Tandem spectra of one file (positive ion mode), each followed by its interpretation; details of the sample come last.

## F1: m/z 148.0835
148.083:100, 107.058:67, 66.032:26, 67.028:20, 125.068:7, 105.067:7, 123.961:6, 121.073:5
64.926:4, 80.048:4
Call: By mass alone: 67.028 C3H3N2+. Formula: undetermined. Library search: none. RT 9.8 min.

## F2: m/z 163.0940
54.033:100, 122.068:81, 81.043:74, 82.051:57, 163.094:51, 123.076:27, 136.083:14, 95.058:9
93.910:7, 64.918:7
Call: The ion at 82.051 would be the monomer if this is a proton-bound dimer. Precursor loses HCN to 136.083. By mass alone: 54.033 C3H4N+. Formula: undetermined. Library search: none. RT 9.8 min.

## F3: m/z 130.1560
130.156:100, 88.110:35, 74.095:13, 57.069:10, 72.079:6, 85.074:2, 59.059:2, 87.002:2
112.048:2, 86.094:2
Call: Precursor loses C3H6 to 88.110. By mass alone: 72.079 C4H10N+, 57.069 C4H9+. Formula: undetermined. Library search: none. RT 9.8 min.

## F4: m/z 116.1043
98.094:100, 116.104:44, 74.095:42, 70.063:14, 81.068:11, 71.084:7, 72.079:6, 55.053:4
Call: Precursor loses H2O to 98.094, H2O + NH3 to 81.068, C2H2O to 74.095, C2H6O to 70.063. By mass alone: 71.084 C5H11+, 70.063 C4H8N+. Formula: undetermined. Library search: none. RT 9.8 min.

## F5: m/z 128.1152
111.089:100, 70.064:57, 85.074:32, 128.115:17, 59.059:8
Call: Precursor loses NH3 to 111.089. By mass alone: 70.064 C4H8N+, 59.059 C2H7N2+. Often a marker: 70.064 (proline immonium); isomers are possible. Formula: undetermined. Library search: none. RT 9.8 min.

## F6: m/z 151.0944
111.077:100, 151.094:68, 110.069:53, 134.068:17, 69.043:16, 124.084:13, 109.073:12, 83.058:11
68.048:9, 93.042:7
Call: Precursor loses NH3 to 134.068, HCN to 124.084. By mass alone: 69.043 C3H5N2+. Formula: undetermined. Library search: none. RT 9.8 min.

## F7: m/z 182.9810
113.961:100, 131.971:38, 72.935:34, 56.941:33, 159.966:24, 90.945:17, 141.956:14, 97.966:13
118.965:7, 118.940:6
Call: Reads as inorganic or metal-containing ion. Estimated probability 0.80. RT 9.8 min.

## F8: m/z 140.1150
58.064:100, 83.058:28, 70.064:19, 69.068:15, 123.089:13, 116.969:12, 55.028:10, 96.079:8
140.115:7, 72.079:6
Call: Precursor loses NH3 to 123.089. By mass alone: 72.079 C4H10N+, 70.064 C4H8N+, 69.068 C5H9+, 58.064 C3H8N+. Often a marker: 70.064 (proline immonium); isomers are possible. Candidate ion formulas, none certain: C5H15N3Na+, score 0.26. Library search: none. RT 9.9 min.

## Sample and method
Species: Mus musculus
Acquired on: Q Exactive
Title: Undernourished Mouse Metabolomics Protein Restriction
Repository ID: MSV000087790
